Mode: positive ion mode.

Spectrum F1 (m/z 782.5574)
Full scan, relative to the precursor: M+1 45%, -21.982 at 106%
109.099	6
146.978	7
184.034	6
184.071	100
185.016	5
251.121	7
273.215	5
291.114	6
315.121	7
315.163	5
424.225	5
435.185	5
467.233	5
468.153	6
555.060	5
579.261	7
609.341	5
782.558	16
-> Tentatively the lipid PC 36:4 (C44H80NO8P, [M+H]+). (p = 0.57). Elutes at 648 s. Energy setting: 20.
Peak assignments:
m/z 109.099 C8H13+
m/z 184.034 C4H11NO5P+
m/z 184.071 C5H15NO4P+
m/z 782.558 C44H81NO8P+ (precursor)

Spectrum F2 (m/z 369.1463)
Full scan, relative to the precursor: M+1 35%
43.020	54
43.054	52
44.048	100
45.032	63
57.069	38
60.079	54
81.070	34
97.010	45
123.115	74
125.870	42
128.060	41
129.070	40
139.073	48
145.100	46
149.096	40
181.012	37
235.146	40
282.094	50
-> Ranked ion formulas (unconfirmed): C17H25N2O5S+ (score 0.09, explains 91%). Fragments with one fitting formula: 81.070 C6H9+, 60.079 C3H10N+, 57.069 C4H9+, 45.032 C2H5O+, 44.048 C2H6N+, 43.054 C3H7+, 43.020 C2H3O+. Elutes at 646 s. Energy setting: 20.

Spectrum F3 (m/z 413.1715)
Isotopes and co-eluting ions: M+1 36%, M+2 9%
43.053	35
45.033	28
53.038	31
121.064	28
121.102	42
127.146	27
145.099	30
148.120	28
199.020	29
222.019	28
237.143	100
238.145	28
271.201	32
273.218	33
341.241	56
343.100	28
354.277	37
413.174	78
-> Mass differences fit C6H8O6 to 237.143. Fragments with one fitting formula: 127.146 C9H19+, 121.102 C9H13+, 45.033 C2H5O+, 43.053 C3H7+. Elutes at 649 s. Energy setting: 20.

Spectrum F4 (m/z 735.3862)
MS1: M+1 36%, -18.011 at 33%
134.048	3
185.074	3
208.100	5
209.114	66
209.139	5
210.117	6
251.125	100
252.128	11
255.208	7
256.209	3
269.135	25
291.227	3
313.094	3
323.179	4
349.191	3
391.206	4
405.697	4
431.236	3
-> No annotation. Elutes at 647 s. Energy setting: 20.

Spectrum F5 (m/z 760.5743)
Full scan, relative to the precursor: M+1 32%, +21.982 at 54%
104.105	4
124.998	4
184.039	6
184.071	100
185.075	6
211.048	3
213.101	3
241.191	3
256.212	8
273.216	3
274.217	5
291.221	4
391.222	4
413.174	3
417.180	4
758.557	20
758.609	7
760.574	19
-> Tentatively the lipid PC 34:1 (C42H82NO8P, [M+H]+). This scan alone may not settle the call. (p = 0.68). Elutes at 648 s. Energy setting: 20.
Peak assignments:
m/z 104.105 C5H14NO+
m/z 184.039 C11H6NO2+
m/z 184.071 C5H15NO4P+
m/z 274.217 C18H28NO+
m/z 760.574 C42H83NO8P+ (precursor)

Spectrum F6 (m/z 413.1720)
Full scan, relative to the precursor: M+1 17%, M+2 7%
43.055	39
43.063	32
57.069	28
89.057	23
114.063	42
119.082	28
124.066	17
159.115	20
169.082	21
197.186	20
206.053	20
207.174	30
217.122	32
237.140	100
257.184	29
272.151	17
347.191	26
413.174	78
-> Mass differences fit C2H8NO4P to 272.151, C6H8O6 to 237.140. Fragments with one fitting formula: 57.069 C4H9+, 43.055 C3H7+. Elutes at 649 s. Energy setting: 20.

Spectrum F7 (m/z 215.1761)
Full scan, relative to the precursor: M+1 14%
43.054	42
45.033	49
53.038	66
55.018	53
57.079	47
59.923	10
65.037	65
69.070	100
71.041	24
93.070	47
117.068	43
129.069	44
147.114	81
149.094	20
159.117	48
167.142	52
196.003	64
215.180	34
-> Best ion formula, uncertain: C16H23+. Possibly formed in the source. (p = 0.78). Elutes at 647 s. Energy setting: 20.
Peak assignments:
m/z 43.054 C3H7+
m/z 53.038 C4H5+
m/z 65.037 C5H5+
m/z 69.070 C5H9+
m/z 93.070 C7H9+
m/z 117.068 C9H9+ (C7H14 lost)
m/z 129.069 C10H9+ (C6H14 lost)
m/z 159.117 C12H15+ (C4H8 lost)
m/z 215.180 C16H23+ (precursor)

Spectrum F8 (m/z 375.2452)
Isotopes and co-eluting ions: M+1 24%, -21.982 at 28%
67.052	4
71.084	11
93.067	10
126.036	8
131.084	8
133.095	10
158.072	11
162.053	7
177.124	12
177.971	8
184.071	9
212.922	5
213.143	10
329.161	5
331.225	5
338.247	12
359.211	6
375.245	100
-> Fragments with one fitting formula: 133.095 C5H13N2O2+, 71.084 C5H11+. Elutes at 648 s. Energy setting: 20.

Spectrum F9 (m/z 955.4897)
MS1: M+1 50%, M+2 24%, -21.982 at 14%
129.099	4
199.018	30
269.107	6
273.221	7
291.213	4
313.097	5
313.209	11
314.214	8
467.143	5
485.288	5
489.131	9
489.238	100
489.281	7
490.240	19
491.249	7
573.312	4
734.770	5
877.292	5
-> Best ion formula, uncertain: C50H76NaO16+. This ion alone may not settle the call. (p = 0.50). Elutes at 646 s. Energy setting: 20.
Peak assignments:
m/z 273.221 C19H29O+
m/z 313.209 C19H30NaO2+

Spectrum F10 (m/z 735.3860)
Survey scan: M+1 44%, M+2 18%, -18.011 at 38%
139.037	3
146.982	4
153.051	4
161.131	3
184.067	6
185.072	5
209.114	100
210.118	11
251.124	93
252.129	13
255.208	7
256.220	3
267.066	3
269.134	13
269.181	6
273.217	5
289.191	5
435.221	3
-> Not annotated. Elutes at 647 s. Energy setting: 20.

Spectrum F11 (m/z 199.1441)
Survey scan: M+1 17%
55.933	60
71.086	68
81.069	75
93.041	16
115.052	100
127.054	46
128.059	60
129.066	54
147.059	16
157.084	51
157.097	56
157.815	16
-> Ranked ion formulas (unconfirmed): C10H19N2O2+ (score 0.12, explains 48%). Mass differences fit C3H6 to 157.097. Fragments with one fitting formula: 71.086 C5H11+. Elutes at 649 s. Energy setting: 20.

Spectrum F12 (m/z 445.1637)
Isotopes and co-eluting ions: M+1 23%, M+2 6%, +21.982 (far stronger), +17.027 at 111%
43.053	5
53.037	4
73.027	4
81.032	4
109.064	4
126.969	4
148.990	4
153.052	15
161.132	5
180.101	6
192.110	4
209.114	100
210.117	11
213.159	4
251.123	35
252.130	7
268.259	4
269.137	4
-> Likely formula C20H28O11 ([M+H]+, ion C20H29O11+). This scan alone may not settle the call. (p = 0.81). Elutes at 646 s. Energy setting: 20.
Peak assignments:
m/z 43.053 C3H7+
m/z 161.132 C12H17+
m/z 209.114 C12H17O3+
m/z 269.137 C14H21O5+

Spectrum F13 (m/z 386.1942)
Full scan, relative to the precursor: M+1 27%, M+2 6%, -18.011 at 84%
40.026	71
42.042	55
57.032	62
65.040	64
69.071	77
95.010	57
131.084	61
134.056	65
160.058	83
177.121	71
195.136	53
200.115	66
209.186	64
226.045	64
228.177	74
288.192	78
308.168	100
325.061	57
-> Fragments with one fitting formula: 69.071 C5H9+, 65.040 C5H5+, 57.032 C3H5O+. Elutes at 647 s. Energy setting: 20.

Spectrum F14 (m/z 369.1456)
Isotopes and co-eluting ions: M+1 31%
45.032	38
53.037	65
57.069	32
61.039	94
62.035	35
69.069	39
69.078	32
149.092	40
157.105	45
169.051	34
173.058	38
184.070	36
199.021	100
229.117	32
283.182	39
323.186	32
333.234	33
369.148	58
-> Fragments with one fitting formula: 69.069 C5H9+, 57.069 C4H9+, 45.032 C2H5O+. Elutes at 647 s. Energy setting: 20.

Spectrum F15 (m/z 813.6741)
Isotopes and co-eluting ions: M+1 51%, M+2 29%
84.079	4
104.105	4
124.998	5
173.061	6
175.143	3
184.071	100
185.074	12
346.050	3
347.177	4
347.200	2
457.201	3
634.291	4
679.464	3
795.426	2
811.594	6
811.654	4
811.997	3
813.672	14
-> Likely the lipid SM 42:2;O2 (C47H93N2O6P, [M+H]+). (p = 0.88). Elutes at 648 s. Energy setting: 20.
Peak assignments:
m/z 84.079 C5H10N+
m/z 173.061 C11H9O2+
m/z 184.071 C5H15NO4P+
m/z 813.672 C47H94N2O6P+ (precursor)

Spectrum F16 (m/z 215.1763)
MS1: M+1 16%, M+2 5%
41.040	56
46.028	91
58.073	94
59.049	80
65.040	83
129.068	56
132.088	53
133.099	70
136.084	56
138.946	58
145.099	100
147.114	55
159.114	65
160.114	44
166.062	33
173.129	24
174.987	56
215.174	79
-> Mass differences fit C3H6 to 173.129, C4H8 to 159.114, C5H8 to 147.114. Fragments with one fitting formula: 65.040 C5H5+, 59.049 C3H7O+, 41.040 C3H5+. Elutes at 648 s. Energy setting: 20.

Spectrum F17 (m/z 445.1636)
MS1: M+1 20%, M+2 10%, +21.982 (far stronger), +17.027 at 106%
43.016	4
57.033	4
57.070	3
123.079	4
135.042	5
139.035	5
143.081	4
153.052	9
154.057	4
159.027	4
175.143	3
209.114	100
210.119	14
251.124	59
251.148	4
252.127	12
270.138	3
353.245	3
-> Likely formula C20H28O11 ([M+H]+, ion C20H29O11+). This scan alone may not settle the call. (p = 0.80). Elutes at 646 s. Energy setting: 20.
Peak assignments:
m/z 57.033 C3H5O+
m/z 135.042 C8H7O2+
m/z 209.114 C12H17O3+
m/z 251.124 C14H19O4+
m/z 251.148 C11H23O6+

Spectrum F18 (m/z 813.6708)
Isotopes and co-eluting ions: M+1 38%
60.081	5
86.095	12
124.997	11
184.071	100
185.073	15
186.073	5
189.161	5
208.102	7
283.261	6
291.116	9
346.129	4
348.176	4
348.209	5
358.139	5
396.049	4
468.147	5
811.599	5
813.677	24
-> [M+H]+ of SM 42:2;O2, C47H93N2O6P. This scan alone may not settle the call. (p = 0.93). Elutes at 649 s. Energy setting: 20.
Peak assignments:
m/z 60.081 C3H10N+
m/z 86.095 C5H12N+
m/z 184.071 C5H15NO4P+
m/z 283.261 C18H35O2+
m/z 813.677 C47H94N2O6P+ (precursor)

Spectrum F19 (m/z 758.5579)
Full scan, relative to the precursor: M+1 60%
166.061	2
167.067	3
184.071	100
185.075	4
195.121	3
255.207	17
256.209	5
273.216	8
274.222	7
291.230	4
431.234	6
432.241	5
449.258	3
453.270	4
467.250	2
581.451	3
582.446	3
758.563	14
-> Likely the lipid PC 34:2 (C42H80NO8P, [M+H]+). (p = 0.79). Elutes at 648 s. Energy setting: 20.
Peak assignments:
m/z 184.071 C5H15NO4P+
m/z 255.207 C19H27+
m/z 291.230 C19H31O2+
m/z 758.563 C42H81NO8P+ (precursor)

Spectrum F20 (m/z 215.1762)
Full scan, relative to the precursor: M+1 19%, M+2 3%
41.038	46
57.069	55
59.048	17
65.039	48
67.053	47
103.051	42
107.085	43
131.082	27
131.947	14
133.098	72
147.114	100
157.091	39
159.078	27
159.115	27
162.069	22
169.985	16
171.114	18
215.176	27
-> Best ion formula, uncertain: C16H23+. Possibly formed in the source. Some main peaks are unassigned, so the spectrum may be mixed. Elutes at 646 s. Energy setting: 20.

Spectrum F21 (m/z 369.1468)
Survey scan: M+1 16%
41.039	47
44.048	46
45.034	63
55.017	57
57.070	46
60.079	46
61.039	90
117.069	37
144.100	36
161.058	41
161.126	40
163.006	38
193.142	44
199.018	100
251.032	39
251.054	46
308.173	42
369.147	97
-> Fragments with one fitting formula: 60.079 C3H10N+, 57.070 C4H9+, 55.017 C3H3O+, 45.034 C2H5O+, 44.048 C2H6N+, 41.039 C3H5+. Elutes at 648 s. Energy setting: 20.

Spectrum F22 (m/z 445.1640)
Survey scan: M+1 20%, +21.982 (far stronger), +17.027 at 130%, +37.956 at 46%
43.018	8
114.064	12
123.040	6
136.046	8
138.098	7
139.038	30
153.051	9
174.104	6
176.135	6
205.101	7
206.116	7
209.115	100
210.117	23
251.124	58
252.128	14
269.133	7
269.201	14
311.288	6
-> Likely formula C20H28O11 ([M+H]+, ion C20H29O11+). This scan alone may not settle the call. (p = 0.83). Elutes at 648 s. Energy setting: 20.
Peak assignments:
m/z 43.018 C2H3O+
m/z 139.038 C7H7O3+
m/z 205.101 C16H13+
m/z 209.115 C12H17O3+
m/z 251.124 C14H19O4+
Candidates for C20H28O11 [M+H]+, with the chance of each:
CCCCCc1oc(CCC(=O)OC2OC(C(=O)O)C(O)C(O)C2O)c(C(=O)O)c1C (in silico) 10%
not listed 90%

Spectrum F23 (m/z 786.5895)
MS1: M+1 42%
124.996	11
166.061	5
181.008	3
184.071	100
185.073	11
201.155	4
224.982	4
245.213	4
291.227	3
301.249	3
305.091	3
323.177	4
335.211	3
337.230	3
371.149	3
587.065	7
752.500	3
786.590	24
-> Ion formula C44H85NO8P+; adduct and structure open. Class: Glycerophospholipids. This scan alone may not settle the call. (p = 0.94). Elutes at 648 s. Energy setting: 20.
Peak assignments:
m/z 166.061 C5H13NO3P+
m/z 184.071 C5H15NO4P+
m/z 786.590 C44H85NO8P+ (precursor)

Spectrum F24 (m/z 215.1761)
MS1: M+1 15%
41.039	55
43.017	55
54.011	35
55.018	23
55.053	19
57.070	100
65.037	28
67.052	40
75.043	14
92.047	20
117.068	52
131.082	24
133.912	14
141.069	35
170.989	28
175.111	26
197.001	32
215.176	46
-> Best ion formula, uncertain: C16H23+. Possibly formed in the source. Elutes at 646 s. Energy setting: 20.

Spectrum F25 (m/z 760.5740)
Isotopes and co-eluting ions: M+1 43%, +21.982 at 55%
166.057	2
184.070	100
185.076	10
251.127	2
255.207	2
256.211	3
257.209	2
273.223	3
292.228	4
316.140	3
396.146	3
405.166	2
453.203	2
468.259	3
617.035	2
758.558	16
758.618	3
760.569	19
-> Likely the lipid PC 34:1 (C42H82NO8P, [M+H]+). This scan alone may not settle the call. (p = 0.85). Elutes at 647 s. Energy setting: 20.
Peak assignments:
m/z 184.070 C5H15NO4P+
m/z 292.228 C18H30NO2+

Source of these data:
Organism or sample type: Homo sapiens
Acquired on: Bruker TIMS tof MS
This injection: material: urine; extract: untreated raw urine; chromatography: Reversed phase; Bruker Intensity Solo 1.8 C18-2 (2.1 × 100 mm 1.8 μm 90 Å); sample source: Urine; factor: Metabolite peak Area
Study: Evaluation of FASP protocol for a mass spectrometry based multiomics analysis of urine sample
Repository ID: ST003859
